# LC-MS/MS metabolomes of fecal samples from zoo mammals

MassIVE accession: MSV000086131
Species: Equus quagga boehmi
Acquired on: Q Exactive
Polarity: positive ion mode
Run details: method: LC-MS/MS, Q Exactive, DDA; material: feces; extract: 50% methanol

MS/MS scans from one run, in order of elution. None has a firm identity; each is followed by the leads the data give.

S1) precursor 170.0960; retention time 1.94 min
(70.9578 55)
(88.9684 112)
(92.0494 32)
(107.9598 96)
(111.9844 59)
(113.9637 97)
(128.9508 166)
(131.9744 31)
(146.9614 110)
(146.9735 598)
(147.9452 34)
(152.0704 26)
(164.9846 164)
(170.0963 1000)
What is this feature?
Ion formula probably C12H12N+. Much of the strong signal is not assigned to this ion.

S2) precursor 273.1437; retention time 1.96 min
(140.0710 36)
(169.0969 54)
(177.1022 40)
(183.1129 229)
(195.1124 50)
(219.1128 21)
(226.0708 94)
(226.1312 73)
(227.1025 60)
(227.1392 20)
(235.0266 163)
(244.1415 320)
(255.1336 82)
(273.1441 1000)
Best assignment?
Ion C12H21N2O5+, likely [M+H]+ of C12H20N2O5; structure open.
Fragment ions: m/z 140.0710 C7H10NO2+; m/z 169.0969 C8H13N2O2+; m/z 177.1022 C10H13N2O+; m/z 183.1129 C9H15N2O2+; m/z 195.1124 C10H15N2O2+; m/z 219.1128 C12H15N2O2+; m/z 226.1312 C11H18N2O3+•; m/z 227.1025 C10H15N2O4+; m/z 227.1392 C11H19N2O3+; m/z 255.1336 C12H19N2O4+; m/z 273.1441 precursor

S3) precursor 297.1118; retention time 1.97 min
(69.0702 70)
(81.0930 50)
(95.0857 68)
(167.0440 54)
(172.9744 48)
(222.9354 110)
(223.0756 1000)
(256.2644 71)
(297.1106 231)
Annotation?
Fragments with one fitting formula: 95.0857 C7H11+, 69.0702 C5H9+. Tentative formulas, best first: C18H17O4+ 0.43.

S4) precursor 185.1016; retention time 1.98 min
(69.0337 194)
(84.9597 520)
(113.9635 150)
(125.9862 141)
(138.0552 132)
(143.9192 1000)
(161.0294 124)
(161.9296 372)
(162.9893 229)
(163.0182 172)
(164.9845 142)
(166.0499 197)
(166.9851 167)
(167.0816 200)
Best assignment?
Ion formula probably C6H17O6+. Another ion of the same compound would help confirm this. Much of the strong signal is not assigned to this ion.

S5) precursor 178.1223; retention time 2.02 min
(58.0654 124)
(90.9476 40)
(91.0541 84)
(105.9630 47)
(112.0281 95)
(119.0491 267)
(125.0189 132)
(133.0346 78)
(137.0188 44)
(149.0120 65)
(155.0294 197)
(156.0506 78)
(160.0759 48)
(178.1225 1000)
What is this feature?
Ion formula probably C11H16NO+.

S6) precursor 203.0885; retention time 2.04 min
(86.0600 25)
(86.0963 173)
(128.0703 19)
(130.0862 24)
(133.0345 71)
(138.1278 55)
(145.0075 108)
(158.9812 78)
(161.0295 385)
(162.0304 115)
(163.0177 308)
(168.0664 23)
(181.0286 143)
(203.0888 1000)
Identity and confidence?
Fragments with one fitting formula: 130.0862 C6H12NO2+, 128.0703 C6H10NO2+, 86.0600 C4H8NO+.

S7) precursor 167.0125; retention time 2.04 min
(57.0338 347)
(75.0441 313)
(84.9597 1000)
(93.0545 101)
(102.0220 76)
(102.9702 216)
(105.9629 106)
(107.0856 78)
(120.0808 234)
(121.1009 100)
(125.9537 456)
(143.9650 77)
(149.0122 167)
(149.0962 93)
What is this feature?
Likely inorganic or metal-containing ion. This scan alone may not settle the call.

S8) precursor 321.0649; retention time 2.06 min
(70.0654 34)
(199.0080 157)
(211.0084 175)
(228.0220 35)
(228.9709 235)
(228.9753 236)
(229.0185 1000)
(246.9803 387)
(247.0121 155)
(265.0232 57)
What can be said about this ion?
Reads as iron adduct ion (FeC15H18N2ONa+). This scan alone may not settle the call.

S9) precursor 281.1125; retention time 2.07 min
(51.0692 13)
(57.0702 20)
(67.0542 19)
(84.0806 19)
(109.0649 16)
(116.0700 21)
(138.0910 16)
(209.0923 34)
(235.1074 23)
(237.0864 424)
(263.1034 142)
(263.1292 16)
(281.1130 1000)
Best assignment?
Ion formula probably C13H17N2O5+. This scan alone may not settle the call.
Fragment ions: m/z 57.0702 C4H9+; m/z 67.0542 C5H7+; m/z 84.0806 C5H10N+; m/z 116.0700 C5H10NO2+; m/z 209.0923 C10H13N2O3+; m/z 235.1074 C12H15N2O3+; m/z 237.0864 C11H13N2O4+; m/z 263.1034 C13H15N2O4+; m/z 281.1130 precursor

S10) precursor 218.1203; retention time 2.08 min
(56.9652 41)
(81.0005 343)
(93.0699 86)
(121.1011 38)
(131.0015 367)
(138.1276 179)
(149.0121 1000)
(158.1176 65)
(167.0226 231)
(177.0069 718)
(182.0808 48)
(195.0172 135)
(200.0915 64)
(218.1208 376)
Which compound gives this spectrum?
Ion formula probably C10H20NO2S+. Much of the strong signal is not assigned to this ion.

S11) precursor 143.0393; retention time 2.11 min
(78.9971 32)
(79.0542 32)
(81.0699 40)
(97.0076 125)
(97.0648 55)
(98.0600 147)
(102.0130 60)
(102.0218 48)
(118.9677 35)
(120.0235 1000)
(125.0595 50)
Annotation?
Fragments with one fitting formula: 98.0600 C5H8NO+, 97.0648 C6H9O+.

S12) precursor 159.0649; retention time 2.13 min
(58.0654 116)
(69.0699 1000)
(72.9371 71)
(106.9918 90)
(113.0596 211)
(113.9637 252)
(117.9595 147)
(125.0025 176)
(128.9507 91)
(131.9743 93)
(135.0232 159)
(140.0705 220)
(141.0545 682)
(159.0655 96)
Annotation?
Ion C7H11O4+, likely [M+H]+ of C7H10O4; structure open.
Fragment ions: m/z 69.0699 C5H9+; m/z 113.0596 C6H9O2+; m/z 141.0545 C7H9O3+; m/z 159.0655 precursor

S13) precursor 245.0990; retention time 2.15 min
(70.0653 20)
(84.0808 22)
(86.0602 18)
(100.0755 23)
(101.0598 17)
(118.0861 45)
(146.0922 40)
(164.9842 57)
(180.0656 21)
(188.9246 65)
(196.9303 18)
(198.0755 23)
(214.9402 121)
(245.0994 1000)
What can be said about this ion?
Fragments with one fitting formula: 146.0922 C5H12N3O2+, 101.0598 C5H9O2+, 100.0755 C5H10NO+, 84.0808 C5H10N+. Often a marker: 84.0808 (lysine or pipecolate immonium); isomers are possible.

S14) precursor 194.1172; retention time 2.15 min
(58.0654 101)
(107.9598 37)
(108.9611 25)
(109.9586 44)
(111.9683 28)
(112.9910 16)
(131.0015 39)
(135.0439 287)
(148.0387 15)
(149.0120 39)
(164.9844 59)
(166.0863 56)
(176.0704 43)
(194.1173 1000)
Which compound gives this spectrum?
Ion formula probably C11H16NO2+.
Fragment ions: m/z 58.0654 C3H8N+; m/z 135.0439 C8H7O2+; m/z 166.0863 C9H12NO2+; m/z 194.1173 precursor
Possible structures for C11H16NO2 [M]+ (probability): 30% (4-carboxyphenyl)methyl-trimethylazanium, C[N+](C)(C)Cc1ccc(C(=O)O)cc1; 20% (3-carboxyphenyl)methyl-trimethylazanium, C[N+](C)(C)Cc1cccc(C(=O)O)c1; 50% none of these

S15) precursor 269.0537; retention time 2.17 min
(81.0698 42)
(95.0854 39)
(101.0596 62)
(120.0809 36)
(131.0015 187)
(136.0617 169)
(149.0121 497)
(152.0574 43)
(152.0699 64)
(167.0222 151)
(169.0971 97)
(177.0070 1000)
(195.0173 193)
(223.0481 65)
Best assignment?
Likely metal adduct ion. This scan alone may not settle the call.

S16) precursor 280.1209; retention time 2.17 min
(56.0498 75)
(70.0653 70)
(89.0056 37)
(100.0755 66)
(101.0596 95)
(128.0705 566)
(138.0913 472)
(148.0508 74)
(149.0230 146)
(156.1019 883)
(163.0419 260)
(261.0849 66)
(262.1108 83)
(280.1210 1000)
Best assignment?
Tentative formulas, best first: C11H22NO5S+ 0.79. If right, neutral C11H21NO5S, [M+H]+. Assuming C11H22NO5S+: peaks explained: 262.1108 C11H20NO4S+, 163.0419 C6H11O3S+, 156.1019 C8H14NO2+, 149.0230 C8H5O3+, 138.0913 C8H12NO+, 128.0705 C6H10NO2+, 101.0596 C5H9O2+, 100.0755 C5H10NO+, 89.0056 C3H5OS+, 70.0653 C4H8N+, 56.0498 C3H6N+.

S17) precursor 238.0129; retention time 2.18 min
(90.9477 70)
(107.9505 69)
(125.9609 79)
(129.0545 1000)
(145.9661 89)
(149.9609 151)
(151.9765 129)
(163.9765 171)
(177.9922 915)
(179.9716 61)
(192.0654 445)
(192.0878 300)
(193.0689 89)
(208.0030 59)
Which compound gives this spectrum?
Likely inorganic or metal-containing ion.

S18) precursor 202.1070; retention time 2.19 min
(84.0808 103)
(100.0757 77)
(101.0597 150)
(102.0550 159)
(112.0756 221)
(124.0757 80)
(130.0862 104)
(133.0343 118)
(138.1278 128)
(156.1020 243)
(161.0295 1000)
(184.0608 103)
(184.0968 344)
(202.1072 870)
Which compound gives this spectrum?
Ion formula probably C9H16NO4+.

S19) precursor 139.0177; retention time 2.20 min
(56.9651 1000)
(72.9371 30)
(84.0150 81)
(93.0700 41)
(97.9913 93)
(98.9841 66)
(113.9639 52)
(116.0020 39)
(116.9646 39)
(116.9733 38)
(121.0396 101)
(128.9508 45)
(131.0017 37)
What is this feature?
Reads as calcium adduct ion (CaC4H7N2O+).

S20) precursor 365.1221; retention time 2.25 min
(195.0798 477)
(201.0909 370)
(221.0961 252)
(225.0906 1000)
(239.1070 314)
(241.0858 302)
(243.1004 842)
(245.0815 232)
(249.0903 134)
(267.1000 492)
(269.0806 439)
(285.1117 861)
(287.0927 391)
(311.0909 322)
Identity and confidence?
Neutral losses: 3 H2O to 311.0909.

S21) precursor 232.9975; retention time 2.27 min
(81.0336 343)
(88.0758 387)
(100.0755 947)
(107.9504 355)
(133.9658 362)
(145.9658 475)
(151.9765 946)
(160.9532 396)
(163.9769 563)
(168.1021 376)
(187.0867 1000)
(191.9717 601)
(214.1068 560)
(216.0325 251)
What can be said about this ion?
Likely inorganic or metal-containing ion.

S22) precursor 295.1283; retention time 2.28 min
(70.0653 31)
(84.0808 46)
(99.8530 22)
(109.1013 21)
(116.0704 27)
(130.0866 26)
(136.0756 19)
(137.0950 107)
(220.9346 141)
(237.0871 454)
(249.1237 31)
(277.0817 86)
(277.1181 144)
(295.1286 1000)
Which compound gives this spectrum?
Ion formula probably C14H19N2O5+. Likely class: Carboxylic acids and derivatives.
Fragment ions: m/z 70.0653 C4H8N+; m/z 84.0808 C5H10N+; m/z 109.1013 C8H13+; m/z 116.0704 C5H10NO2+; m/z 130.0866 C6H12NO2+; m/z 136.0756 C8H10NO+; m/z 237.0871 C11H13N2O4+; m/z 249.1237 C13H17N2O3+; m/z 277.1181 C14H17N2O4+; m/z 295.1286 precursor

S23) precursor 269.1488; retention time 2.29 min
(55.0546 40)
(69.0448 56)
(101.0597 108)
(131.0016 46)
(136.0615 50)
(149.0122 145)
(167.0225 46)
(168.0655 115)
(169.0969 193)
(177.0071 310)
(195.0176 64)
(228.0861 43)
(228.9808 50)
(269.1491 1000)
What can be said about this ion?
Ion formula probably C13H21N2O4+. This spectrum alone may not be enough to confirm it.

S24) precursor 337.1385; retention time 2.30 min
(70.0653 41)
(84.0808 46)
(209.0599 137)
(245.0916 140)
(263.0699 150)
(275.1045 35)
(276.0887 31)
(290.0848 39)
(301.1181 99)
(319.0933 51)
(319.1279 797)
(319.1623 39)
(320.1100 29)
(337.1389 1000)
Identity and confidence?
Ion formula probably C16H21N2O6+.
Fragment ions: m/z 70.0653 C4H8N+; m/z 84.0808 C5H10N+; m/z 209.0599 C14H9O2+; m/z 245.0916 C13H13N2O3+; m/z 301.1181 C16H17N2O4+; m/z 319.1279 C16H19N2O5+; m/z 337.1389 precursor
Possible structures for C16H20N2O6 [M+H]+ (probability): 6% CN1C(O)CCC(n2cc3c(OCC(=O)O)cccc3c2O)C1O; 5% O=C1OCCN(CCO)c2cc3c(cc21)N(CCO)CCOC3=O; 89% none of these

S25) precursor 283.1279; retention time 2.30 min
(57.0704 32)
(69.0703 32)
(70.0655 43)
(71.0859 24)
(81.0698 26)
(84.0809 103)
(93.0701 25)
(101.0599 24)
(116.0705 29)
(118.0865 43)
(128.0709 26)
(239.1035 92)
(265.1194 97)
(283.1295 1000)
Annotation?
Ion C13H19N2O5+, likely [M+H]+ of C13H18N2O5; structure open.
Fragment ions: m/z 57.0704 C4H9+; m/z 69.0703 C5H9+; m/z 70.0655 C4H8N+; m/z 71.0859 C5H11+; m/z 81.0698 C6H9+; m/z 84.0809 C5H10N+; m/z 93.0701 C7H9+; m/z 101.0599 C5H9O2+; m/z 116.0705 C5H10NO2+; m/z 118.0865 C5H12NO2+; m/z 128.0709 C6H10NO2+; m/z 239.1035 C11H15N2O4+; m/z 283.1295 precursor

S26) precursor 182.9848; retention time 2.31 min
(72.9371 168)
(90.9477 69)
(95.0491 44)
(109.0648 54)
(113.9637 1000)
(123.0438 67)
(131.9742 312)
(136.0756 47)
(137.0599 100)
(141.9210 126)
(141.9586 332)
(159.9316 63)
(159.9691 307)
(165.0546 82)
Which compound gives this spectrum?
Likely inorganic or metal-containing ion.

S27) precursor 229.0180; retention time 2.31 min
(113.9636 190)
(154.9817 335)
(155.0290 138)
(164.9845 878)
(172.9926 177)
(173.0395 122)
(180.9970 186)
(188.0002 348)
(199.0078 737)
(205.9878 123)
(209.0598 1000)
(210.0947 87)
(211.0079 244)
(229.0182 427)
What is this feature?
Reads as iron adduct ion (FeC5H17O4S+). This scan alone may not settle the call.

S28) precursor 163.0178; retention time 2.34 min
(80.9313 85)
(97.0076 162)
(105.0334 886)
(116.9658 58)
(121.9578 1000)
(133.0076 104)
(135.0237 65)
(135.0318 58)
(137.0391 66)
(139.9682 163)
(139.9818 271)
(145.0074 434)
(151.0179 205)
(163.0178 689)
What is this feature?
Neutral losses: H2O to 145.0074, CH2O to 133.0076.

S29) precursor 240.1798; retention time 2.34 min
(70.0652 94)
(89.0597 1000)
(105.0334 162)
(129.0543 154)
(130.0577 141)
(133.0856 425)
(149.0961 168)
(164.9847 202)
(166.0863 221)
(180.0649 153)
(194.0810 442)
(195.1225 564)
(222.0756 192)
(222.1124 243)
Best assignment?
The ion is C10H26NO5+. This scan alone may not settle the call.
